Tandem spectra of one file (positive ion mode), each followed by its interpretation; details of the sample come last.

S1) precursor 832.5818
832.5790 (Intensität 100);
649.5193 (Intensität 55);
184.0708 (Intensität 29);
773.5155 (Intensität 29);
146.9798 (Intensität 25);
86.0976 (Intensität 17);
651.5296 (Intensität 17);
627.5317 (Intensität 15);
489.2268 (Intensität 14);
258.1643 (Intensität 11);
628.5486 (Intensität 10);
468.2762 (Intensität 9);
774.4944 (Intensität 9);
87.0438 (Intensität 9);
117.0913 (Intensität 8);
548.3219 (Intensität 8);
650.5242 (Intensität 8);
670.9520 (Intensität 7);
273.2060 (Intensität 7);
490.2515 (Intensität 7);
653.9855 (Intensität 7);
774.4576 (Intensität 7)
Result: Tentatively the lipid PC 38:4 (C46H84NO8P, [M+Na]+). Elutes at 788 s.
Assigned peaks: 86.0976 = C5H12N+; 87.0438 = C4H7O2+; 117.0913 = C6H13O2+; 273.2060 = C15H29O4+; 773.5155 = C43H75NaO8P+; 832.5790 = C46H84NNaO8P+ (precursor)

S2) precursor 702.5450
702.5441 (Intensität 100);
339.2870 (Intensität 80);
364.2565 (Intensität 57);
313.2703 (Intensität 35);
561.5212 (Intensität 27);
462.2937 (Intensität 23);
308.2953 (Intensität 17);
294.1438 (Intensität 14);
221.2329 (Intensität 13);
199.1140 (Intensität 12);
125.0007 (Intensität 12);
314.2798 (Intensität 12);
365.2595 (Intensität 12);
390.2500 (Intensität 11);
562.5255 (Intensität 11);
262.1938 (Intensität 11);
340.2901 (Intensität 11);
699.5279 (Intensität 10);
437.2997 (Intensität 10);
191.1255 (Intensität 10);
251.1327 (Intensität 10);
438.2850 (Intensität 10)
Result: Probably PE O-34:2, C39H76NO7P, as [M+H]+. Elutes at 790 s.
Assigned peaks: 125.0007 = C2H6O4P+; 191.1255 = C9H19O4+; 294.1438 = C12H25NO5P+; 308.2953 = C20H38NO+; 313.2703 = C19H37O3+; 339.2870 = C21H39O3+; 437.2997 = C22H46O6P+; 462.2937 = C23H45NO6P+; 561.5212 = C37H69O3+; 702.5441 = C39H77NO7P+ (precursor)

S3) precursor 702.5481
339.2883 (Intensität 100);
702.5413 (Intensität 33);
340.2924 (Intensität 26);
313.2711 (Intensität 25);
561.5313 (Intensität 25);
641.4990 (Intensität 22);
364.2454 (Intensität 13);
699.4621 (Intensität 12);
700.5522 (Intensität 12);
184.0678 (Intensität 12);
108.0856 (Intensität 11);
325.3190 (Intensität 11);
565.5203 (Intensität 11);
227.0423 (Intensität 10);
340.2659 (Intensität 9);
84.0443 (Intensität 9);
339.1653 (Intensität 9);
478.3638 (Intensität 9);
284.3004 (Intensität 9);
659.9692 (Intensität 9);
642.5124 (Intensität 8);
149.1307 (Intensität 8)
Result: Tentative composition C39H77NO7P+. Class: Glycerophospholipids. Elutes at 791 s.
Assigned peaks: 84.0443 = C4H6NO+; 149.1307 = C11H17+; 313.2711 = C19H37O3+; 339.2883 = C21H39O3+; 340.2659 = C23H34NO+; 478.3638 = C25H53NO5P+; 561.5313 = C34H74O3P+; 565.5203 = C36H69O4+; 702.5413 = C39H77NO7P+ (precursor)

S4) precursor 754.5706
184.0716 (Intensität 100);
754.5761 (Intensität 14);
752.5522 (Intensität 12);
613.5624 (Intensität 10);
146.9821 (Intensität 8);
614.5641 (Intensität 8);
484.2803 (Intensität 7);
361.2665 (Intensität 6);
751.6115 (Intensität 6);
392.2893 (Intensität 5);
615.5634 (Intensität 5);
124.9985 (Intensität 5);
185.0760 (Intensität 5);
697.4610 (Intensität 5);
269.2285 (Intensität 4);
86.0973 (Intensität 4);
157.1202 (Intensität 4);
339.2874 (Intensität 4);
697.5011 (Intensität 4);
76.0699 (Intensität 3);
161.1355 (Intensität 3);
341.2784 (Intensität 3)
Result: Tentative composition C43H81NO7P+. Elutes at 792 s.
Assigned peaks: 86.0973 = C5H12N+; 124.9985 = C2H6O4P+; 184.0716 = C5H15NO4P+; 269.2285 = C20H29+; 392.2893 = C20H43NO4P+; 484.2803 = C25H43NO6P+; 614.5641 = C37H77NO3P+; 754.5761 = C43H81NO7P+ (precursor)

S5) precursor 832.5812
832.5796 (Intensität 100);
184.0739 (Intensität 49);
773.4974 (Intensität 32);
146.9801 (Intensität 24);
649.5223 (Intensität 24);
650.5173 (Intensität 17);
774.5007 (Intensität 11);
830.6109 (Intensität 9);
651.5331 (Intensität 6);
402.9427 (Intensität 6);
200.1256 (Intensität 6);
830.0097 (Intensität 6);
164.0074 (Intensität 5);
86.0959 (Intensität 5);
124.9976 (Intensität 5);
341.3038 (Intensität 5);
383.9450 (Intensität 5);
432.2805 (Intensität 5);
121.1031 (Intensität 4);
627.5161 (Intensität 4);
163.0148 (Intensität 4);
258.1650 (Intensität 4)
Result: Tentative composition C46H84NNaO8P+. Class: Glycerophospholipids. Elutes at 793 s.
Assigned peaks: 86.0959 = C5H12N+; 164.0074 = C2H8NNaO4P+; 200.1256 = C8H19NNaO3+; 258.1650 = C11H25NNaO4+; 341.3038 = C21H41O3+; 832.5796 = C46H84NNaO8P+ (precursor)

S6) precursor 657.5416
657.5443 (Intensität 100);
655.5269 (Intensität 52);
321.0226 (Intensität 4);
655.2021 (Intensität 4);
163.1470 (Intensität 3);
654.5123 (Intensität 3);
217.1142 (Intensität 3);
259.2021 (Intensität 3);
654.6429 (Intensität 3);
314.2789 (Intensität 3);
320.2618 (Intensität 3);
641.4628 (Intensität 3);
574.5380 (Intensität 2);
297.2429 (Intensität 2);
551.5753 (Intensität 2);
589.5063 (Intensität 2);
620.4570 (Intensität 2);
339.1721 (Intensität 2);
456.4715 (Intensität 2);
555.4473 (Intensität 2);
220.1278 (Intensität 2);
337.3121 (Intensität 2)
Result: Tentative composition C40H74NaO5+. This scan alone may not settle the call. Elutes at 796 s.

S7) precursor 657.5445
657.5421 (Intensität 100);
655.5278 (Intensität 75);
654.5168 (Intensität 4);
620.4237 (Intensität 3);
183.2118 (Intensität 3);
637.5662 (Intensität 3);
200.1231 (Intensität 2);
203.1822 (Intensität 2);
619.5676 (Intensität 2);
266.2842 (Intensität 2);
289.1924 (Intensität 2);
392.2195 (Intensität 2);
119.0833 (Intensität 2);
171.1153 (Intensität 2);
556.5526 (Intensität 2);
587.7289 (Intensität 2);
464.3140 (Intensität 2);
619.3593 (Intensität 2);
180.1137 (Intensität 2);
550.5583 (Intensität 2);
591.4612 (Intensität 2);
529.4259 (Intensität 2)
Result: Tentative composition C40H74NaO5+. Elutes at 798 s.

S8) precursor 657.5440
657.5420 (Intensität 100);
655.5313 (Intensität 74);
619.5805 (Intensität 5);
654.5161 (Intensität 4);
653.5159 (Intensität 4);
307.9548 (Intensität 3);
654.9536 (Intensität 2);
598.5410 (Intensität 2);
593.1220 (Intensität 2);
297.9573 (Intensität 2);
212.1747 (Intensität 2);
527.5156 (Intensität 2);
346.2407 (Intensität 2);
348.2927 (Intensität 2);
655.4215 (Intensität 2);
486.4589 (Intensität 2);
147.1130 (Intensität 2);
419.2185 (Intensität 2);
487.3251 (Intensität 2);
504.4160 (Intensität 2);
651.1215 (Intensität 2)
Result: Tentative composition C40H74NaO5+. This scan alone may not settle the call. Elutes at 799 s.

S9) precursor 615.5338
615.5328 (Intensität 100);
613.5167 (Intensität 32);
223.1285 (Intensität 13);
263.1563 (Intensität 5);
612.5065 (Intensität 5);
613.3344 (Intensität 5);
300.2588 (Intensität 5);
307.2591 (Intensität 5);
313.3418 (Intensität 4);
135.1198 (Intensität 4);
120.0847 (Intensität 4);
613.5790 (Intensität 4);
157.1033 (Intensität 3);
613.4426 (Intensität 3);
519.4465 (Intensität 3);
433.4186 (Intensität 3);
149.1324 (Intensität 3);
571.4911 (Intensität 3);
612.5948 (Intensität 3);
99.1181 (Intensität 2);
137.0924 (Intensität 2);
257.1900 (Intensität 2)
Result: Tentative composition C40H71O4+. This scan alone may not settle the call. Elutes at 800 s.

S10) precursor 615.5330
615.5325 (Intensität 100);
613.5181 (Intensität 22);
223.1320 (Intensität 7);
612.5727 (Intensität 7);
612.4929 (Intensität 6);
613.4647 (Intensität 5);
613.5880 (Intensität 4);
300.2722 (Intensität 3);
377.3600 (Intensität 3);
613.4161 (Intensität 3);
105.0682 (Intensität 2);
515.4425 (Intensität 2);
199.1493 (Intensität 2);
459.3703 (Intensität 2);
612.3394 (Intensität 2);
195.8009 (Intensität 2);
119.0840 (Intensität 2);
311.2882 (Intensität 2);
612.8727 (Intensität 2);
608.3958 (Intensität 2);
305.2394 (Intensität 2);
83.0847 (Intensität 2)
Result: Tentative composition C38H72NaO4+. This scan alone may not settle the call. Elutes at 800 s.

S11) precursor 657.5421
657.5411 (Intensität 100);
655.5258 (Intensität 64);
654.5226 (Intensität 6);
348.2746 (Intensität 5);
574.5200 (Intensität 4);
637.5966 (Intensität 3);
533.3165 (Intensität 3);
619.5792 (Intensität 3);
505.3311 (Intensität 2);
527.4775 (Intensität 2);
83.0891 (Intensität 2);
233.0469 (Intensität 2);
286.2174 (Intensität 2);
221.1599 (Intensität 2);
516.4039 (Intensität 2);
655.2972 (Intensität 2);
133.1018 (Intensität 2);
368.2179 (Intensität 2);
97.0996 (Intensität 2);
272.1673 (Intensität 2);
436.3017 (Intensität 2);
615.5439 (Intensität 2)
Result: Tentative composition C40H74NaO5+. This scan alone may not settle the call. Elutes at 803 s.

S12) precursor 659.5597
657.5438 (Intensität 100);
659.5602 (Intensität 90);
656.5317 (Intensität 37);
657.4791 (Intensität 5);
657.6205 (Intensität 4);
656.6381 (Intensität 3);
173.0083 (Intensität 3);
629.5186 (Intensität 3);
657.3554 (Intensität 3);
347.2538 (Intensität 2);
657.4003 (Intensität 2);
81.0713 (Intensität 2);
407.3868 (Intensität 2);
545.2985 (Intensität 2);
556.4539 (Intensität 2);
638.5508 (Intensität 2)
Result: Tentative composition C42H75O5+. Elutes at 803 s.

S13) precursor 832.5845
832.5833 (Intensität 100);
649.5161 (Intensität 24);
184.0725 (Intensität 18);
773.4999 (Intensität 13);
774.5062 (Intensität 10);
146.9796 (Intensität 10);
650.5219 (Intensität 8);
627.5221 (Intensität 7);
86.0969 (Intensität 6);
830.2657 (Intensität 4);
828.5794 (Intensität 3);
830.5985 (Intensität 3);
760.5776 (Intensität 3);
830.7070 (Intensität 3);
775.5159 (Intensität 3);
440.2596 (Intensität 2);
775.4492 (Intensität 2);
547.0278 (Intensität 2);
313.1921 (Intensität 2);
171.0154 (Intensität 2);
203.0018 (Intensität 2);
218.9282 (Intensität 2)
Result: Tentative composition C46H84NNaO8P+. Class: Glycerophospholipids. Elutes at 805 s.
Assigned peaks: 86.0969 = C5H12N+; 218.9282 = C3HNaO8P+; 774.5062 = C42H74NNaO8P+; 775.5159 = C43H77NaO8P+; 832.5833 = C46H84NNaO8P+ (precursor)

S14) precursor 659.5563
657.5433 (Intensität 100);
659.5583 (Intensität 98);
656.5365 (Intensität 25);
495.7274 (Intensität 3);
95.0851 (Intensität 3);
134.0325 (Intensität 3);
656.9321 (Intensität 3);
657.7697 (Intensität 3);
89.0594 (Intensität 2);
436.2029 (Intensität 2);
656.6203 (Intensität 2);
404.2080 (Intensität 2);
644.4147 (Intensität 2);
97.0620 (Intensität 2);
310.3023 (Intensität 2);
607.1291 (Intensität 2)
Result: Tentative composition C42H75O5+. This scan alone may not settle the call. Elutes at 806 s.

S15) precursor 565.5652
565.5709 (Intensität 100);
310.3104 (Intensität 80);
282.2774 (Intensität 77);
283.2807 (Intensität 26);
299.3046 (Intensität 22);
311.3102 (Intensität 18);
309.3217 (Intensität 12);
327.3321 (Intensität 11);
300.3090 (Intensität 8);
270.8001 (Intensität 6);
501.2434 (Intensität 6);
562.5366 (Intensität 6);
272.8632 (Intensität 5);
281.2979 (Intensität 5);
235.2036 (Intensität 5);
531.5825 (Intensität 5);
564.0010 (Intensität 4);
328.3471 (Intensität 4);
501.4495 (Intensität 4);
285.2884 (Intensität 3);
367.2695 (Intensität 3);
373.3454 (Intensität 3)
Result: [M+H]+ of C36H72N2O2; a weak lead is N-[2-(hexadecanoylamino)ethyl]octadecanamide, CCCCCCCCCCCCCCCCCC(=O)NCCNC(=O)CCCCCCCCCCCCCCC or something close to it. This scan alone may not settle the call. Elutes at 809 s.
Candidates for C36H72N2O2 [M+H]+, with the chance of each: N-[2-(hexadecanoylamino)ethyl]octadecanamide, CCCCCCCCCCCCCCCCCC(=O)NCCNC(=O)CCCCCCCCCCCCCCC: 69%; not listed: 31%
Assigned peaks: 235.2036 = C16H27O+; 281.2979 = C18H37N2+; 282.2774 = C18H36NO+; 285.2884 = C17H37N2O+; 299.3046 = C18H39N2O+; 310.3104 = C20H40NO+; 565.5709 = C36H73N2O2+ (precursor)

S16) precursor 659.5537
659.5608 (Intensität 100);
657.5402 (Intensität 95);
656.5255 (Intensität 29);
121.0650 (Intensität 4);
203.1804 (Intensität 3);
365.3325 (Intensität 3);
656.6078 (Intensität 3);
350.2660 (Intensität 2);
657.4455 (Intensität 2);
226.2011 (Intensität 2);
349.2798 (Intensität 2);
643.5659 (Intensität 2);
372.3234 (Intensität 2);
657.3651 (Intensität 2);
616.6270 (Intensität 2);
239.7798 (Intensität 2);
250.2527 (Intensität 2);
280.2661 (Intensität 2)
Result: Tentative composition C42H75O5+. This scan alone may not settle the call. Elutes at 809 s.

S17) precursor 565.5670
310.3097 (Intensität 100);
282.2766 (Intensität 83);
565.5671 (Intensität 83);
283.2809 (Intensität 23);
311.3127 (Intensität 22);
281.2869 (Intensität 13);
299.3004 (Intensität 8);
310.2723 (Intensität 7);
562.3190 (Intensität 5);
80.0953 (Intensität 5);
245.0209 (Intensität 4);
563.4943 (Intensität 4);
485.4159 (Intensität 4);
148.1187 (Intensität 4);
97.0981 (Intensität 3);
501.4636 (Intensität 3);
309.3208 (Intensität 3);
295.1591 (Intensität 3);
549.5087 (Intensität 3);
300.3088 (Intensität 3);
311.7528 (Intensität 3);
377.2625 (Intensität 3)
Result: [M+H]+ of C36H72N2O2; probably N-[2-(hexadecanoylamino)ethyl]octadecanamide, CCCCCCCCCCCCCCCCCC(=O)NCCNC(=O)CCCCCCCCCCCCCCC or a near isomer. Class: Fatty Acyls. This scan alone may not settle the call. Elutes at 810 s.
Candidates for C36H72N2O2 [M+H]+, with the chance of each: N-[2-(hexadecanoylamino)ethyl]octadecanamide, CCCCCCCCCCCCCCCCCC(=O)NCCNC(=O)CCCCCCCCCCCCCCC: 74%; not listed: 26%
Assigned peaks: 282.2766 = C18H36NO+; 310.2723 = C19H36NO2+; 310.3097 = C20H40NO+; 565.5671 = C36H73N2O2+ (precursor)

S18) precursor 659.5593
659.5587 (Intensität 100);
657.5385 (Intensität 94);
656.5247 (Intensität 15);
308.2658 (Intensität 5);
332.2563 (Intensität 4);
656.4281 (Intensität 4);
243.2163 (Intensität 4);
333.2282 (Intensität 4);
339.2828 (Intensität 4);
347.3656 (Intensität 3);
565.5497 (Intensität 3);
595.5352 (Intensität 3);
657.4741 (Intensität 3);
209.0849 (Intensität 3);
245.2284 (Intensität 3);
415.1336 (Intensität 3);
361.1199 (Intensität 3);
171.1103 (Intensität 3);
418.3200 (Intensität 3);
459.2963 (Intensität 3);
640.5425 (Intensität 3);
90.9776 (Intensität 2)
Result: Tentative composition C42H75O5+. Elutes at 810 s.

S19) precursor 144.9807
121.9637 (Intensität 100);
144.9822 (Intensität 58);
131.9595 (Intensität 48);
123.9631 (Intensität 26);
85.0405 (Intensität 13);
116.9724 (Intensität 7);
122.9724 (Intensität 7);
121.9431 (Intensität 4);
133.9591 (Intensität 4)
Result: Reads as inorganic or metal-containing ion. Elutes at 811 s.

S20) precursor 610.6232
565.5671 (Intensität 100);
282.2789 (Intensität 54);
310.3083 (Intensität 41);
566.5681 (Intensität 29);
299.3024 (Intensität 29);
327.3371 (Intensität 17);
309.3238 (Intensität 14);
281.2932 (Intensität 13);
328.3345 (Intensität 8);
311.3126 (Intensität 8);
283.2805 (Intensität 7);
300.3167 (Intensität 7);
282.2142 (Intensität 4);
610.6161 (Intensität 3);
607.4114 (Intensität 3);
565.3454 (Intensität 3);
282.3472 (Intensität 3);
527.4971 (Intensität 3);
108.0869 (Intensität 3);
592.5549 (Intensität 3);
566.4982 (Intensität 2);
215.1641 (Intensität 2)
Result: Mass differences fit C2H7N to 565.5671. Ranked ion formulas (unconfirmed): C38H80N3O2+, score 0.36. Elutes at 811 s.

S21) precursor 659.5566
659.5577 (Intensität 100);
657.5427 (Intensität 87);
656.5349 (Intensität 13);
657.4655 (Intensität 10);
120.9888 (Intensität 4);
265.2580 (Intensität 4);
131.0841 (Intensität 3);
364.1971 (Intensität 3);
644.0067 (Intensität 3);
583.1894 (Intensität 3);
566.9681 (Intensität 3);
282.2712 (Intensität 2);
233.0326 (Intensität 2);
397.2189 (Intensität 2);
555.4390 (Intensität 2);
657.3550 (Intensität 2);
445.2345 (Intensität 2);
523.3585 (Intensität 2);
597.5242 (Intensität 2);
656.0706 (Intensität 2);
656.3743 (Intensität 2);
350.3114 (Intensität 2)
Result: Reads as inorganic or metal-containing ion. Elutes at 811 s.

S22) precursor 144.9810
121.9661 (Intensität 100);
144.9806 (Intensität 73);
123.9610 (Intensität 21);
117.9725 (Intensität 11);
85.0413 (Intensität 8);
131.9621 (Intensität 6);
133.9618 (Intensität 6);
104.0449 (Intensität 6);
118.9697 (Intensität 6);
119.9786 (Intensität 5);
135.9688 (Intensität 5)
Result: Reads as inorganic or metal-containing ion. Elutes at 812 s.

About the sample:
Instrument: maXis
Study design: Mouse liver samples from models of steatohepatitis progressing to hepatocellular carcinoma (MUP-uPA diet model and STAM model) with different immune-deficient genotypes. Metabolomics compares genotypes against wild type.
Run type: blank
Title: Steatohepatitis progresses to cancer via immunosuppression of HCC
Tags: HCC, NAFLD, NASH
Repository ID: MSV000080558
